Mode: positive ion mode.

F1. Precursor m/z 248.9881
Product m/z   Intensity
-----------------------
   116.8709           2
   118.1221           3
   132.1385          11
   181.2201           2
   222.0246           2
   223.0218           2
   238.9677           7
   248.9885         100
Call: No formula scored well. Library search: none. Elutes at 56.2 min.

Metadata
Species: Homo sapiens
MS platform: LTQ Orbitrap Velos
Study design: Primary human lung fibroblasts were infected with recombinant MERS coronavirus (icMERS-CoV) or mock-infected, and cells were collected over a 0 to 48 h time course for lipidomics. The design compares infected with time-matched mock cells, with five replicates per condition.
Treatment: mock infection (no virus)
Method: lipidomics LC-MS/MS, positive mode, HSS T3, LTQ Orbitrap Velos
Material: primary lung fibroblasts
Time: 0 h
Dataset: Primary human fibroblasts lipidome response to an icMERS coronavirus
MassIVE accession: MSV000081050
